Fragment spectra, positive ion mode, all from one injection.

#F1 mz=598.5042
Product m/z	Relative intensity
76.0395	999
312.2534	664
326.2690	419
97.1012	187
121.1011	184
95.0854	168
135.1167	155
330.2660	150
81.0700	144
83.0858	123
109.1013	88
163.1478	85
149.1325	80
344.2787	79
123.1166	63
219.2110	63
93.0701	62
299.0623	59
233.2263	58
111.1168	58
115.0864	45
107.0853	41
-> C35H68NO6+; most likely C35H67NO6 as [M+H]+. No structure assigned. Class: Carboxylic acids and derivatives. tR 12.1 min.
Fragment ions: 76.0395 = C2H6NO2+; 81.0700 = C6H9+; 83.0858 = C6H11+; 93.0701 = C7H9+; 95.0854 = C7H11+; 97.1012 = C7H13+; 107.0853 = C8H11+; 109.1013 = C8H13+; 111.1168 = C8H15+; 121.1011 = C9H13+; 123.1166 = C9H15+; 135.1167 = C10H15+; 149.1325 = C11H17+; 163.1478 = C12H19+; 219.2110 = C16H27+; 233.2263 = C17H29+; 312.2534 = C18H34NO3+; 326.2690 = C19H36NO3+; 344.2787 = C19H38NO4+

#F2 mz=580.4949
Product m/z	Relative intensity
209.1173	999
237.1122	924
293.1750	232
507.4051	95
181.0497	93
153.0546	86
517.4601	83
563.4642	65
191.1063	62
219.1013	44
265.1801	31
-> C35H66NO5+; most likely C35H62O5 as [M+NH4]+. No structure assigned. tR 12.1 min.
Fragment ions: 153.0546 = C8H9O3+; 181.0497 = C9H9O4+; 191.1063 = C12H15O2+; 209.1173 = C12H17O3+; 219.1013 = C13H15O3+; 237.1122 = C13H17O4+; 293.1750 = C17H25O4+; 507.4051 = C31H55O5+ loss of C4H11N; 517.4601 = C34H61O3+ loss of CH5NO2

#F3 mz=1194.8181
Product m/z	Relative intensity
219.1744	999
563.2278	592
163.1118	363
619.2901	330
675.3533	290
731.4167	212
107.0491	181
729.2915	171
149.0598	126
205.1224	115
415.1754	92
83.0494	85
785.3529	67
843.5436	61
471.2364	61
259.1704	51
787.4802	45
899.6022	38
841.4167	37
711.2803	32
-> Likely Antioxidant 1010, CC(C)(C)c1cc(CCC(=O)OCC(COC(=O)CCc2cc(C(C)(C)C)c(O)c(C(C)(C)C)c2)(COC(=O)CCc2cc(C(C)(C)C)c(O)c(C(C)(C)C)c2)COC(=O)CCc2cc(C(C)(C)C)c(O)c(C(C)(C)C)c2)cc(C(C)(C)C)c1O (C73H108O12, [M+NH4]+). tR 12.1 min.
Fragment ions: 83.0494 = C5H7O+; 107.0491 = C7H7O+ hydroxybenzyl; 149.0598 = C9H9O2+; 163.1118 = C11H15O+; 205.1224 = C13H17O2+; 219.1744 = C15H23O+ (piece *Cc1cc(C(C)(C)C)c(O)c(C(C)(C)C)c1); 259.1704 = C17H23O2+; 415.1754 = C23H27O7+; 471.2364 = C27H35O7+; 675.3533 = C40H51O9+; 729.2915 = C41H45O12+; 731.4167 = C44H59O9+; 785.3529 = C45H53O12+; 787.4802 = C48H67O9+
Possible structures for C73H108O12 [M+NH4]+ (probability): Antioxidant 1010, CC(C)(C)c1cc(CCC(=O)OCC(COC(=O)CCc2cc(C(C)(C)C)c(O)c(C(C)(C)C)c2)(COC(=O)CCc2cc(C(C)(C)C)c(O)c(C(C)(C)C)c2)COC(=O)CCc2cc(C(C)(C)C)c(O)c(C(C)(C)C)c2)cc(C(C)(C)C)c1O 0.85; something else 0.15

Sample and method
Mass spectrometer: Q Exactive
Run type: blank
Method: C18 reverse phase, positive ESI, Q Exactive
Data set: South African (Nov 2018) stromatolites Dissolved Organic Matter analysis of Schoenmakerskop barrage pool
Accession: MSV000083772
